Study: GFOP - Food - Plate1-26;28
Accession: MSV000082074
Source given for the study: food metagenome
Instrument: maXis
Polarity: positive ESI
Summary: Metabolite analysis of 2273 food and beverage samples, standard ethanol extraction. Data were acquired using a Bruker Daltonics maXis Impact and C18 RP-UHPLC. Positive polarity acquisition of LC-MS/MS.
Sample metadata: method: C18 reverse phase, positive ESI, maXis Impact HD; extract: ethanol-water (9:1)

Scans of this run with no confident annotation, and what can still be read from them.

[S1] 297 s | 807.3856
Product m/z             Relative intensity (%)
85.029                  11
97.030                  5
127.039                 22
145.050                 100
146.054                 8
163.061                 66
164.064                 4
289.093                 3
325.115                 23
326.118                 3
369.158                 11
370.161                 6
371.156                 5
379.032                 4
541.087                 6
Likely formula C34H62O21 ([M+H]+, ion C34H63O21+). Estimated probability 0.80.
Fragment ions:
  85.029: C4H5O2+
  97.030: C5H5O2+
  127.039: C6H7O3+
  145.050: C6H9O4+
  163.061: C6H11O5+
  325.115: C12H21O10+
  371.156: C14H27O11+
  541.087: C15H25O21+
Candidates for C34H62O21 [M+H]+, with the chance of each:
  CCCCCCCCCCOC1OC(CO)C(OC2OC(CO)C(OC3OC(CO)C(OC4OC(CO)C(O)C(O)C4O)C(O)C3O)C(O)C2O)C(O)C1O (21%)
  none of these (79%)

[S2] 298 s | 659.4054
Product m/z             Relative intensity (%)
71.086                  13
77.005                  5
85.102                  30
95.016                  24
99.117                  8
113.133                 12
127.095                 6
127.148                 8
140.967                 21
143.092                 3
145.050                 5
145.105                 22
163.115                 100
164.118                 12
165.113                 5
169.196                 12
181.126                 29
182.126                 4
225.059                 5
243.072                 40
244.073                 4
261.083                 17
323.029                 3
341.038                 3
Low-mass fragments fit 127.148 C9H19+, 113.133 C8H17+, 99.117 C7H15+, 85.102 C6H13+, 71.086 C5H11+.

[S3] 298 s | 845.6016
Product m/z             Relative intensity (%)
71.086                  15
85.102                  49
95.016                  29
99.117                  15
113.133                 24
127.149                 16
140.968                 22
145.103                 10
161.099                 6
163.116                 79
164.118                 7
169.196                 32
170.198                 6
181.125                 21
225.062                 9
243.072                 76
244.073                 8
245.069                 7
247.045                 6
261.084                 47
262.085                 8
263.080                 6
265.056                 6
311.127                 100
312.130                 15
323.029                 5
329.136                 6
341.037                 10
Low-mass fragments fit 169.196 C12H25+, 127.149 C9H19+, 113.133 C8H17+, 99.117 C7H15+, 85.102 C6H13+, 71.086 C5H11+.

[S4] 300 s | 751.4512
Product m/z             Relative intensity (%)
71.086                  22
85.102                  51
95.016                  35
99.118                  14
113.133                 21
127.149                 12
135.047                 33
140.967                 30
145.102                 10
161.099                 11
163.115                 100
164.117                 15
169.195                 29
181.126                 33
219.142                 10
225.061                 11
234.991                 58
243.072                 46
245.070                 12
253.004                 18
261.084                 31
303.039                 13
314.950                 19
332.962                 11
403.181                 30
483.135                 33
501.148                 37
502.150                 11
Low-mass fragments fit 169.195 C12H25+, 145.102 C11H13+, 113.133 C8H17+, 99.118 C7H15+, 85.102 C6H13+, 71.086 C5H11+.

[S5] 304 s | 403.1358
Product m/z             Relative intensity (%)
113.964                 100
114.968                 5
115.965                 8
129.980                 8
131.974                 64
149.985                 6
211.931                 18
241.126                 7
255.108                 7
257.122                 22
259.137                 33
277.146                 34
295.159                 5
Probably not a sample metabolite as such: iron adduct ion, FeC16H31N2O4S+. Estimated probability 0.83.

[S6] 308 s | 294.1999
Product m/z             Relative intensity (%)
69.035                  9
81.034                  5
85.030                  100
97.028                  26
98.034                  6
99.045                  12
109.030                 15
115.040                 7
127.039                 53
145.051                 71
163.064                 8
Low-mass fragments fit 81.034 C5H5O+.

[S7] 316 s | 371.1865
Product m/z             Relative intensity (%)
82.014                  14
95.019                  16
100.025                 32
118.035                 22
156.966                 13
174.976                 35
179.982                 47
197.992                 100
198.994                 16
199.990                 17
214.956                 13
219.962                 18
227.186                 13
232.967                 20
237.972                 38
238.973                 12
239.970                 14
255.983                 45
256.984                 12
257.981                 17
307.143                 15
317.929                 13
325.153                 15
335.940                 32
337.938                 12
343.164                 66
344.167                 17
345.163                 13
Ion formula C22H27O5+; adduct and structure open. A better scan would help confirm this. Much of the strong signal is not assigned to this ion.

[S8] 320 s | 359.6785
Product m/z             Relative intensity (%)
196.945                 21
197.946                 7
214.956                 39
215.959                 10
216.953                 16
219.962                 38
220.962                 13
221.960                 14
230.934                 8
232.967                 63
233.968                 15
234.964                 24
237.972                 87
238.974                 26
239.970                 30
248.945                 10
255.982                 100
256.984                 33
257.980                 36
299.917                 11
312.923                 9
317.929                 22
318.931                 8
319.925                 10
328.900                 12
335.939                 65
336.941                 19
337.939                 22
Likely inorganic or metal-containing ion. Estimated probability 0.80.

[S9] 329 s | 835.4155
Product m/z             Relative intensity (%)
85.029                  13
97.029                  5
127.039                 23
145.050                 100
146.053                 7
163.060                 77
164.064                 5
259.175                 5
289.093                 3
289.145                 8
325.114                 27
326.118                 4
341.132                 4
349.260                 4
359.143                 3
Low-mass fragments fit 127.039 C6H7O3+, 85.029 C4H5O2+.

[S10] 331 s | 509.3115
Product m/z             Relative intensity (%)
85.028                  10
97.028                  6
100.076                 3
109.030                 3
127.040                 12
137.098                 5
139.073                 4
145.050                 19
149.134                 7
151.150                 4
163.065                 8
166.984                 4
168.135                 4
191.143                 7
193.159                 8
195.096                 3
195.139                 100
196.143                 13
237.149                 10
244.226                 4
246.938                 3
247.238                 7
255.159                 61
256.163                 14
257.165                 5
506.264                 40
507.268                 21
Tentative composition C28H45O8+. Estimated probability 0.51.
Fragment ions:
  85.028: C4H5O2+
  145.050: C6H9O4+
  149.134: C11H17+
  191.143: C13H19O+
  193.159: C13H21O+
  195.139: C12H19O2+
  237.149: C14H21O3+
  255.159: C14H23O4+

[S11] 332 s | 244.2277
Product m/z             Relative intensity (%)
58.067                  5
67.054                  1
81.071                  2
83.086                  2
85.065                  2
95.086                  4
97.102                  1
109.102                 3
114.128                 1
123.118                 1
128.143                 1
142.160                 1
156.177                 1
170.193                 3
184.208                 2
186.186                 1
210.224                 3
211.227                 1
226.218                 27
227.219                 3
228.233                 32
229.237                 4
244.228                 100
Ion formula C14H30NO2+; adduct and structure open.

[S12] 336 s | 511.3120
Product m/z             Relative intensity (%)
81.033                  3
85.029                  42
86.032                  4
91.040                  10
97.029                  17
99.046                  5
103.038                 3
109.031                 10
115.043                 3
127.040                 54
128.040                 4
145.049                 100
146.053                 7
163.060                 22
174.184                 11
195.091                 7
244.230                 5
Tentatively CCCCCCCCCCCCOC1OC(CO)C(OC2OC(CO)C(O)C(O)C2O)C(O)C1O or a related isomer (C24H46O11, [M+H]+). Likely class: Fatty Acyls. Estimated probability 0.64.
Fragment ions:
  85.029: C4H5O2+
  91.040: C3H7O3+
  97.029: C5H5O2+
  127.040: C6H7O3+
  145.049: C6H9O4+
  163.060: C6H11O5+
Candidates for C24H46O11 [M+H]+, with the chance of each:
  CCCCCCCCCCCCOC1OC(CO)C(OC2OC(CO)C(O)C(O)C2O)C(O)C1O (15%)
  CCCCCCCCCCCCOC1OC(COC2OC(CO)C(O)C(O)C2O)C(O)C(O)C1O (15%)
  CCCCCCCCCCCCOC1OC(CO)C(O)C(O)C1OC1OC(CO)C(O)C(O)C1O (4%)
  none of these (66%)

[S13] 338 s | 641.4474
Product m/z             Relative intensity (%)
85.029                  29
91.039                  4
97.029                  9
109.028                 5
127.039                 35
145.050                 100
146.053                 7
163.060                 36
Low-mass fragments fit 127.039 C6H7O3+, 109.028 C6H5O2+, 97.029 C5H5O2+, 85.029 C4H5O2+.

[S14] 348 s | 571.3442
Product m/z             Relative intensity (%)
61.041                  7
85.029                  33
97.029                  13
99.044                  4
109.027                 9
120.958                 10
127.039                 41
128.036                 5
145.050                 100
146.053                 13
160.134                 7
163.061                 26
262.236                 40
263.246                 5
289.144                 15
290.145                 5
Low-mass fragments fit 160.134 C8H18NO2+, 145.050 C6H9O4+, 127.039 C6H7O3+, 97.029 C5H5O2+, 85.029 C4H5O2+.

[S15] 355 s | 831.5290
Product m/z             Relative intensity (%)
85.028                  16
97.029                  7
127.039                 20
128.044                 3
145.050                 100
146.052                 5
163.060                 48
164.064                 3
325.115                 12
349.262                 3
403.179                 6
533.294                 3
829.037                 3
Low-mass fragments fit 127.039 C6H7O3+, 97.029 C5H5O2+, 85.028 C4H5O2+.

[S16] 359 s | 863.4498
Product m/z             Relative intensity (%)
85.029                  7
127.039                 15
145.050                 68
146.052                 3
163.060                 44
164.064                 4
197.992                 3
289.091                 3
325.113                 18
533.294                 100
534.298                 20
Tentative composition C42H71O16S+. Estimated probability 0.51.
Fragment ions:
  85.029: C4H5O2+
  127.039: C6H7O3+
  145.050: C6H9O4+
  163.060: C6H11O5+
  325.113: C12H21O10+
  533.294: C30H45O6S+

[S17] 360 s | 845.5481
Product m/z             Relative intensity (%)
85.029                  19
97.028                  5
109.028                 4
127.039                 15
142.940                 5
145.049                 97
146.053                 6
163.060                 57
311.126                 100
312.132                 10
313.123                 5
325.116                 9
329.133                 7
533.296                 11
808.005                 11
Low-mass fragments fit 127.039 C6H7O3+, 85.029 C4H5O2+.

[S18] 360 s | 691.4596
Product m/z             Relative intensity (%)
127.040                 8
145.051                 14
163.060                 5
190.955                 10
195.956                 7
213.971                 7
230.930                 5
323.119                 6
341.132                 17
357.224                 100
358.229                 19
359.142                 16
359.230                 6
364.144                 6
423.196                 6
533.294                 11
Low-mass fragments fit 145.051 C7H5N4+, 127.040 C6H7O3+.

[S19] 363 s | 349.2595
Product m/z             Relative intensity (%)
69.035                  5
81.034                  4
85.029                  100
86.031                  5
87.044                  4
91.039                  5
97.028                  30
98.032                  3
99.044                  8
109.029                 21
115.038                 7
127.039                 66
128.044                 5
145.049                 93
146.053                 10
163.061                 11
Tentatively Lauryl glucoside, CCCCCCCCCCCCOC1OC(CO)C(O)C(O)C1O or a related isomer (C18H36O6, [M+H]+). Likely class: Fatty Acyls. Estimated probability 0.61.
Fragment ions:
  69.035: C4H5O+
  81.034: C5H5O+
  85.029: C4H5O2+
  87.044: C4H7O2+
  91.039: C3H7O3+
  97.028: C5H5O2+
  99.044: C5H7O2+
  109.029: C6H5O2+
  115.038: C5H7O3+
  127.039: C6H7O3+
  145.049: C6H9O4+
  163.061: C6H11O5+ loss of C12H26O
Candidates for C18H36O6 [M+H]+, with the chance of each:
  Lauryl glucoside, CCCCCCCCCCCCOC1OC(CO)C(O)C(O)C1O (61%)
  2-dodecan-2-yloxy-6-(hydroxymethyl)oxane-3,4,5-triol, CCCCCCCCCCC(C)OC1OC(CO)C(O)C(O)C1O (4%)
  2-[(1R)-1,2-dihydroxyethyl]-5-dodecoxyoxolane-3,4-diol, CCCCCCCCCCCCOC1OC(C(O)CO)C(O)C1O (4%)
  none of these (31%)
